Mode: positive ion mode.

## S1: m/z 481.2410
High (over 30%):
211.106 [C10H15N2O3+], 186.123 [C8H16N3O2+], 296.123 [C13H18N3O5+], 239.102, 393.177, 278.112 [C13H16N3O4+], 70.065 [C4H8N+], 98.059 [C5H8NO+], 372.312, 358.033, 219.760
Assignment: C21H33N6O7+; most likely C21H32N6O7 as [M+H]+. No structure assigned. Confidence 0.87. Observed at 8.3 min. Energy setting: 35.
Chance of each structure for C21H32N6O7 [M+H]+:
  CC(NC(=O)C1CCCN1C(=O)CNC(=O)C1CC(O)CN1C(=O)C1CCCN1C=O)C(N)=O (in silico), p=22%
  not listed, p=78%

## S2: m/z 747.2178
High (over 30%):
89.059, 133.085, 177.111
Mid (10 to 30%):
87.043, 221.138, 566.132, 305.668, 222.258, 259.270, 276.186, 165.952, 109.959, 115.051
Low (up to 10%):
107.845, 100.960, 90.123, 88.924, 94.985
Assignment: Unknown. Observed at 7.5 min. Energy setting: 35.

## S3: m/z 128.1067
High (over 30%):
86.096 [C5H12N+ (C2H2O lost)], 128.106 [C7H14NO+ (precursor)], 69.070 [C5H9+ (C2H5NO lost)], 55.054 [C4H7+ (C3H7NO lost)], 55.923
Assignment: C7H14NO+; most likely C7H13NO as [M+H]+. No structure assigned. Confidence 0.89. Observed at 7.7 min. Energy setting: 35.
Chance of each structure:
  1-acetylpiperidine, CC(=O)N1CCCCC1 as [M+H]+, p=36%
  2-Aminoheptanoic acid, CCCCCC(N)C(=O)O as [M+H-H2O]+, p=4%
  not listed, p=60%

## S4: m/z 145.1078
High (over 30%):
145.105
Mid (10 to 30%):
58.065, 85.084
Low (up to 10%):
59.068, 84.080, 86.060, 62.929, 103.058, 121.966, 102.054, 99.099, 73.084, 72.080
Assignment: Unassigned. The spectrum may be mixed. Observed at 8.4 min. Energy setting: 35.

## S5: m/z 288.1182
High (over 30%):
114.054 [C5H8NO2+], 270.108, 142.049 [C6H8NO3+]
Mid (10 to 30%):
189.122 [C8H17N2O3+ (C3HNO3 lost)], 161.963, 282.313, 67.076
Assignment: Ion formula probably C11H18N3O6+. Confidence 0.79. Observed at 8.7 min. Energy setting: 35.
Chance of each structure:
  O=C(O)C1CCC(=O)N1CN1C(=O)CCC1C(=O)O as [M+NH4]+, p=7%
  CC(=O)C(=O)NC(C)C(=O)NCC(=O)NC(C)C(=O)O as [M+H]+ (in silico), p=4%
  not listed, p=89%

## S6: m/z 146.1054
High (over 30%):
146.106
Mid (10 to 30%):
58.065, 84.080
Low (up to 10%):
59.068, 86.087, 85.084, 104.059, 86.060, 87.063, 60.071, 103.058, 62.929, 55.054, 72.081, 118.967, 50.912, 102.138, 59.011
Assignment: Mass differences fit C3H6 to 104.059. Observed at 8.4 min. Energy setting: 35.

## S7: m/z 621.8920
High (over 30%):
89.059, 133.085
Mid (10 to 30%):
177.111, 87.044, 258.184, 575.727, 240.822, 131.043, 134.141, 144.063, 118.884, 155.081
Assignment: No confident match or formula. The spectrum may be mixed. Observed at 7.6 min. Energy setting: 35.

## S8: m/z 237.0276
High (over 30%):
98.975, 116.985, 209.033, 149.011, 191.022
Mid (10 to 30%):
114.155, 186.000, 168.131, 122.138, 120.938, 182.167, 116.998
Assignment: Mass differences fit CO to 209.033, CH2O2 to 191.022. Observed at 8.0 min. Energy setting: 35.

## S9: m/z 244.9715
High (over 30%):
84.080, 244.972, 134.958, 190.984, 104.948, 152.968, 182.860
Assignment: Reads as inorganic or metal-containing ion. Confidence 0.65. Observed at 8.0 min. Energy setting: 35.

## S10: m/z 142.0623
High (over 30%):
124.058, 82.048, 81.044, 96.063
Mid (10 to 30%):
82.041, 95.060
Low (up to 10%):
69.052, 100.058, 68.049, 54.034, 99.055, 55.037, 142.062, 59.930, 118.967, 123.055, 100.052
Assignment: Ion formula probably C5H13KNO+. Another ion of the same compound would help confirm this. Much of the strong signal is not assigned to this ion. The spectrum may be mixed. Observed at 7.5 min. Energy setting: 35.

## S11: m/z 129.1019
High (over 30%):
69.070 [C5H9+ (CH4N2O lost)], 129.102 [C6H13N2O+ (precursor)]
Mid (10 to 30%):
112.075 [C6H10NO+ (NH3 lost)], 84.080 [C5H10N+ (CH3NO lost)], 83.905
Assignment: C6H13N2O+; most likely C6H12N2O as [M+H]+. No structure assigned. Confidence 0.88. Observed at 8.8 min. Energy setting: 35.
Chance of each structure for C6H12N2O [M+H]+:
  piperidine-1-carboxamide, NC(=O)N1CCCCC1, p=37%
  not listed, p=63%

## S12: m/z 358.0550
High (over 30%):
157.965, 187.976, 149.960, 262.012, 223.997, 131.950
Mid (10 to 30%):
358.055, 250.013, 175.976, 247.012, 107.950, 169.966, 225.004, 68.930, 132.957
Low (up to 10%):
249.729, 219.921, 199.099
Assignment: Reads as inorganic or metal-containing ion. Confidence 0.80. Observed at 8.0 min. Energy setting: 35.

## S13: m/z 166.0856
High (over 30%):
166.086 [C9H12NO2+ (precursor)], 94.065 [C6H8N+ (C3H4O2 lost)]
Mid (10 to 30%):
120.080 [C8H10N+ (CH2O2 lost)]
Low (up to 10%):
58.983, 107.869, 122.918
Assignment: C9H12NO2+; most likely C9H11NO2 as [M+H]+. No structure assigned. Confidence 0.89. Observed at 7.7 min. Energy setting: 35.
Chance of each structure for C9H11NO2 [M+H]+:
  2-Hydroxy-N-phenylpropanamide, CC(O)C(=O)Nc1ccccc1, p=42%
  not listed, p=58%

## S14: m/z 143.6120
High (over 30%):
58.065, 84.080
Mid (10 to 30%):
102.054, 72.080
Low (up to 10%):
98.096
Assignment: Unknown. The spectrum may be mixed. Observed at 8.4 min. Energy setting: 35.

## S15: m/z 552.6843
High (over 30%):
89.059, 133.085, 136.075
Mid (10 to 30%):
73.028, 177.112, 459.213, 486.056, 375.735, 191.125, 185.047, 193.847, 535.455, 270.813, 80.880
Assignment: Unassigned. The spectrum may be mixed. Observed at 7.4 min. Energy setting: 35.

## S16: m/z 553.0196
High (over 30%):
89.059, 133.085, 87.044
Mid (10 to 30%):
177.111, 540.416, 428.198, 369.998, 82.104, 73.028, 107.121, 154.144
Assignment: Ranked ion formulas (unconfirmed): C21H17N2O12S2+, score 0.46. The spectrum may be mixed. Observed at 7.4 min. Energy setting: 35.

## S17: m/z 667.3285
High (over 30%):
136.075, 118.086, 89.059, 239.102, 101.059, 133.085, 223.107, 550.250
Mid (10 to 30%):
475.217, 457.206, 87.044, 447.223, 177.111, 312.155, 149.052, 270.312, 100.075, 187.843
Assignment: No annotation. The spectrum may be mixed. Observed at 7.8 min. Energy setting: 35.

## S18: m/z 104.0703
High (over 30%):
87.044 [C4H7O2+ (NH3 lost)], 69.033 [C4H5O+ (H2O + NH3 lost)]
Mid (10 to 30%):
86.060 [C4H8NO+ (H2O lost)]
Low (up to 10%):
58.065 [C3H8N+ (CH2O2 lost)], 104.070 [C4H10NO2+ (precursor)], 68.049 [C4H6N+ (2 H2O lost)], 60.081, 62.053, 60.986, 61.989, 67.961
Assignment: [M+H]+ of C4H9NO2, probably gamma-Aminobutyric acid, NCCCC(=O)O. Confidence 0.75. Observed at 8.6 min. Energy setting: 35.
Chance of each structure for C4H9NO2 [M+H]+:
  gamma-Aminobutyric acid, NCCCC(=O)O, p=75%
  not listed, p=25%

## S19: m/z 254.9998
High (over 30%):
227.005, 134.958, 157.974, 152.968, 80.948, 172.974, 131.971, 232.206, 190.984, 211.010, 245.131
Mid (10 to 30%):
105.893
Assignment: Reads as inorganic or metal-containing ion. Confidence 0.65. Observed at 8.0 min. Energy setting: 35.

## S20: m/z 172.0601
High (over 30%):
84.044 [C4H6NO+ (C3H4O3 lost)]
Mid (10 to 30%):
130.049 [C5H8NO3+ (C2H2O lost)], 77.094, 72.088
Assignment: Composition C7H10NO4+; not identified further. Confidence 1.00. Observed at 8.0 min. Energy setting: 35.
Chance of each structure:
  N-acetyl-dl-glutamic acid, CC(=O)NC(CCC(=O)O)C(=O)O as [M+H-H2O]+, p=30%
  CC1OC2CC(=O)N2C1C(=O)O as [M+H]+, p=6%
  not listed, p=64%

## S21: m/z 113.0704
High (over 30%):
95.060 [C5H7N2+ (H2O lost)]
Mid (10 to 30%):
68.049 [C4H6N+ (CH3NO lost)], 113.070 [C5H9N2O+ (precursor)]
Low (up to 10%):
70.065 [C4H8N+ (HNCO lost)], 96.080, 102.105, 100.110, 91.929, 58.062, 95.009
Assignment: C5H9N2O+; most likely C5H8N2O as [M+H]+. No structure assigned. This scan alone may not settle the call. Confidence 0.91. Observed at 7.2 min. Energy setting: 35.
Chance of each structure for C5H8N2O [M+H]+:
  OCCc1c[nH]cn1, p=22%
  not listed, p=78%

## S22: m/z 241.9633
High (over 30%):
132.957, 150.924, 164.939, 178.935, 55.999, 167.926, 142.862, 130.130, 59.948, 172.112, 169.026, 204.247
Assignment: Reads as inorganic or metal-containing ion. Confidence 0.65. Observed at 8.0 min. Energy setting: 35.

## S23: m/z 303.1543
High (over 30%):
303.154 [C13H23N2O6+ (precursor)], 98.060 [C5H8NO+], 71.049 [C4H7O+], 99.044 [C5H7O2+], 116.070 [C5H10NO2+]
Mid (10 to 30%):
235.107 [C12H15N2O3+ (CH8O3 lost)], 188.091 [C8H14NO4+], 170.102, 239.205, 179.878, 110.855
Assignment: [M+H]+ of C13H22N2O6; a weak lead is Mycosporine glutaminol, COC1=C(NC(CO)CCC(N)=O)CC(O)(CO)CC1=O or something close to it. Confidence 0.51. Observed at 8.7 min. Energy setting: 35.

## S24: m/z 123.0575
High (over 30%):
81.044 [C4H5N2+ (C2H2O lost)], 95.060 [C5H7N2+ (CO lost)], 123.055 [C6H7N2O+ (precursor)]
Low (up to 10%):
68.049 [C4H6N+ (C2HNO lost)], 54.034 [C3H4N+ (C3H3NO lost)], 99.055
Assignment: C6H7N2O+; most likely C6H6N2O as [M+H]+. No structure assigned. Confidence 0.86. Observed at 7.5 min. Energy setting: 35.
Chance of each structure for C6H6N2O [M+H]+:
  2-Acetylpyrazine, CC(=O)c1cnccn1, p=14%
  not listed, p=86%

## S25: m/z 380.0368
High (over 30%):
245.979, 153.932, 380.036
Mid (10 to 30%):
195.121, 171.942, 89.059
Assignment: Reads as inorganic or metal-containing ion. Confidence 0.65. Observed at 8.0 min. Energy setting: 35.

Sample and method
Sample origin: Homo sapiens
Acquired on: Obitrap ID-X Tribrid
Study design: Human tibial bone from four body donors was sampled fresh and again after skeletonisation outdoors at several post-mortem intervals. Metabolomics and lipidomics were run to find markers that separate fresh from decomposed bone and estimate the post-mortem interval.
Sample: decomposition stage: Skeletonised; clinical group: deceased body donor; time: 872 days post-mortem; material: tibial bone; method: HILIC, positive ESI, metabolomics
Title: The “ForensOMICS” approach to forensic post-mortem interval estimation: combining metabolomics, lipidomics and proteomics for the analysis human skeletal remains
